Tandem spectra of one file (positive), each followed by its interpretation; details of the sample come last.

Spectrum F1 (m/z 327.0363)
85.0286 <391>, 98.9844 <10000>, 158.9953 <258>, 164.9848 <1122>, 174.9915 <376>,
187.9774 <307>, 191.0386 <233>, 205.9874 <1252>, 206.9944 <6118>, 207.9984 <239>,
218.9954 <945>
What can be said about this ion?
Tentative formulas, best first: C13H12ClN2O6+ 0.12. Precursor loses C6H10O5 to 164.9848. RT = 109 s

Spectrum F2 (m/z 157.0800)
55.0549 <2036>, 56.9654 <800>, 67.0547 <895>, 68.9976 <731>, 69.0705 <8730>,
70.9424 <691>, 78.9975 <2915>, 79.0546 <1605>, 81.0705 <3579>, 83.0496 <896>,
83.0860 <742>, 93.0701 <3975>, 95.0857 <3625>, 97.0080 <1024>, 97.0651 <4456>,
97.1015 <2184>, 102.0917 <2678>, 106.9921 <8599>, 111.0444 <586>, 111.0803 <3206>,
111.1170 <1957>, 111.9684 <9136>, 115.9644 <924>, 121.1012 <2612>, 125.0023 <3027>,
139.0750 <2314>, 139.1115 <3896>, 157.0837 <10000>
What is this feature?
Fragments with one fitting formula: 97.1015 C7H13+, 95.0857 C7H11+, 93.0701 C7H9+, 83.0860 C6H11+, 81.0705 C6H9+, 79.0546 C6H7+, 69.0705 C5H9+, 67.0547 C5H7+, 55.0549 C4H7+. RT = 291 s

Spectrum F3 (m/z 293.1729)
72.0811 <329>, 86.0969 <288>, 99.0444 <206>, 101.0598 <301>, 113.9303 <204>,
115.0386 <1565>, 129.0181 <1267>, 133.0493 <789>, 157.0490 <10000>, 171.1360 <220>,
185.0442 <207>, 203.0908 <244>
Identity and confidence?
Ion formula probably C17H25O4+. A better scan would help confirm this. RT = 470 s.
Possible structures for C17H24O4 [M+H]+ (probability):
- Aquilarabietic acid K, CC1(C(=O)O)CCCC2(C)C3CCC(=O)CC3C(=O)CC12 (15%)
- CC1(C(=O)O)CCCC2(C)C1CCC13OC1C(=O)CCC23 (3%)
- other (82%)
Peak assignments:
- 115.0386 C5H7O3+
- 129.0181 C5H5O4+
- 133.0493 C5H9O4+
- 157.0490 C7H9O4+

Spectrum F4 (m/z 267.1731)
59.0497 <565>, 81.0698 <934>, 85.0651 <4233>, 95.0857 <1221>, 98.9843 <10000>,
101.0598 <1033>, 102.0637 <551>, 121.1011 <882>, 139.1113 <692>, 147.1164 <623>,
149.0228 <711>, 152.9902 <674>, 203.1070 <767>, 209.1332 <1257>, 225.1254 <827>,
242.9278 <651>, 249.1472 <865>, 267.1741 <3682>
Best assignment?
Ion formula probably C19H23O+. Possibly formed in the source. Much of the strong signal is not assigned to this ion. RT = 505 s

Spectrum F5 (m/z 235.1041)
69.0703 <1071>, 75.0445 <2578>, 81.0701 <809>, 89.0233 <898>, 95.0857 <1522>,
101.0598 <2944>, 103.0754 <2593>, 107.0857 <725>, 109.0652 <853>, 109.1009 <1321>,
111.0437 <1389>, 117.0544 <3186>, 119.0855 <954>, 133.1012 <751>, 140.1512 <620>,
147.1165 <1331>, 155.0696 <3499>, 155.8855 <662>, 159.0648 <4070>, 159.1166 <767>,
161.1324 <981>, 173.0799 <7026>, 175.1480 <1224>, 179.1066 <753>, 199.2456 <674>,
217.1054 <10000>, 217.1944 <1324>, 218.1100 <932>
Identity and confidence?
Fragments with one fitting formula: 161.1324 C12H17+, 159.1166 C12H15+, 117.0544 C5H9O3+, 109.1009 C8H13+, 109.0652 C7H9O+, 107.0857 C8H11+, 95.0857 C7H11+, 89.0233 C3H5O3+, 81.0701 C6H9+, 75.0445 C3H7O2+, 69.0703 C5H9+. RT = 519 s

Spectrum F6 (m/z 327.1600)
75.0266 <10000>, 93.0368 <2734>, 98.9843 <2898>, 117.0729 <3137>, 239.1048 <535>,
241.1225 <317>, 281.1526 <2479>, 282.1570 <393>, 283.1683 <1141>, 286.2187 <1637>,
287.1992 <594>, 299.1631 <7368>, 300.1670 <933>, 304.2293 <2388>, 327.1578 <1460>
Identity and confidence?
The ion is C20H23O4+. Much of the strong signal is not assigned to this ion. RT = 561 s

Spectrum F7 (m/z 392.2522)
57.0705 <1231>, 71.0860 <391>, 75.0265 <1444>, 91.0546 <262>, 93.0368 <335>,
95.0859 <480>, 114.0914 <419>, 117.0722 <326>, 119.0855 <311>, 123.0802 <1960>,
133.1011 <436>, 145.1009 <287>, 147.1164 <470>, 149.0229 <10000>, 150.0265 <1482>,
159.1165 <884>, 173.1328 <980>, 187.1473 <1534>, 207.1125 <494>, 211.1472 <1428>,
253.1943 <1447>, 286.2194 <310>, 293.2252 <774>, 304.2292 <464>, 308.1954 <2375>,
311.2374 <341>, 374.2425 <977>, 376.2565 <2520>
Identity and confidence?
Ion formula probably C21H34N3O4+. RT = 571 s.
Peak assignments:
- 57.0705 C4H9+
- 95.0859 C7H11+
- 114.0914 C6H12NO+
- 123.0802 C8H11O+
- 133.1011 C10H13+
- 147.1164 C11H15+
- 149.0229 C8H5O3+
- 159.1165 C12H15+
- 173.1328 C13H17+
- 187.1473 C14H19+
- 207.1125 C11H15N2O2+
- 211.1472 C16H19+
- 253.1943 C19H25+
- 308.1954 C16H26N3O3+
- 374.2425 C21H32N3O3+

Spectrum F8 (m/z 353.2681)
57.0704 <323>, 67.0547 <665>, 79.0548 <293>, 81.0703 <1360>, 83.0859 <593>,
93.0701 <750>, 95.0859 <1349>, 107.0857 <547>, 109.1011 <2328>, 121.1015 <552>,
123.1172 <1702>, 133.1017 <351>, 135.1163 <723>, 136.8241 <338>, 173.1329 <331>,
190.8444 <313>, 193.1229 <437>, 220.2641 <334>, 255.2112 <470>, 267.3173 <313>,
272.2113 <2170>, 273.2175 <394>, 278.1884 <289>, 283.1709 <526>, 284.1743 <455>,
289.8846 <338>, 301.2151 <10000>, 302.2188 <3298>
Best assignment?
Ion C21H37O4+, likely [M+H]+ of C21H36O4; structure open. A better scan would help confirm this. RT = 587 s.
Peak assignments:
- 67.0547 C5H7+
- 81.0703 C6H9+
- 83.0859 C6H11+
- 93.0701 C7H9+
- 95.0859 C7H11+
- 107.0857 C8H11+
- 109.1011 C8H13+
- 121.1015 C9H13+
- 123.1172 C9H15+
- 135.1163 C10H15+
- 193.1229 C12H17O2+
- 255.2112 C19H27+
- 272.2113 C19H28O+•
- 301.2151 C20H29O2+

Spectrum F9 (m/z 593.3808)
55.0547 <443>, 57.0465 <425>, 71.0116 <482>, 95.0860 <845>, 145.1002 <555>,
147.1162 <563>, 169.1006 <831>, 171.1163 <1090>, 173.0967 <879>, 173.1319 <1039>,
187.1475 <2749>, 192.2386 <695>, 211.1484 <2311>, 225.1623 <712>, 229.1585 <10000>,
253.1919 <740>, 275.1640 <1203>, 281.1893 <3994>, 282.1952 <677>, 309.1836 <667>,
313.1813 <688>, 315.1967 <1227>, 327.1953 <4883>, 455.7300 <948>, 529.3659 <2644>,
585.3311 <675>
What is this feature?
Tentative formulas, best first: C37H53O6+ 0.50. Under C37H53O6+: assigned ions: 529.3659 C36H49O3+, 327.1953 C21H27O3+, 315.1967 C20H27O3+, 313.1813 C20H25O3+, 309.1836 C21H25O2+, 281.1893 C20H25O+, 275.1640 C17H23O3+, 229.1585 C16H21O+, 225.1623 C17H21+, 211.1484 C16H19+, 187.1475 C14H19+, 173.1319 C13H17+, 173.0967 C12H13O+, 171.1163 C13H15+, 169.1006 C13H13+, 147.1162 C11H15+, 145.1002 C11H13+, 95.0860 C7H11+, 71.0116 C3H3O2+, 55.0547 C4H7+. Precursor loses CH2O2 + H2O to 529.3659. RT = 610 s

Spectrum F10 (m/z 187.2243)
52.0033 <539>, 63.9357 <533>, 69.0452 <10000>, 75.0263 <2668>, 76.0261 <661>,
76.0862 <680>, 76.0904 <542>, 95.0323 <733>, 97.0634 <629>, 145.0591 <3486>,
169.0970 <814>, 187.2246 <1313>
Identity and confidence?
Ion formula probably C12H28N+. The selected precursor is its M+1 isotope peak. RT = 667 s

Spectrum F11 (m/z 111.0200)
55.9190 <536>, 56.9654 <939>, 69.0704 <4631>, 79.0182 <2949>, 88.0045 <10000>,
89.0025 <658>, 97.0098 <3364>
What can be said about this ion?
No annotation. RT = 851 s

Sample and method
Listed for the study as a whole: Bacteria, Fungi
Instrument: Q Exactive Plus
Study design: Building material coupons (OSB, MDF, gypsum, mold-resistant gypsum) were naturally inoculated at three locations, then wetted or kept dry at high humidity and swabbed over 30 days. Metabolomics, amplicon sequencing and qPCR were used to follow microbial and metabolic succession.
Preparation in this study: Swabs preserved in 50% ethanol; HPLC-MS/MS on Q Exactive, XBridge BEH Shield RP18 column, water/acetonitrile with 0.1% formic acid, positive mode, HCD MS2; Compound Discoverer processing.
Material: building material coupon swab
Setting: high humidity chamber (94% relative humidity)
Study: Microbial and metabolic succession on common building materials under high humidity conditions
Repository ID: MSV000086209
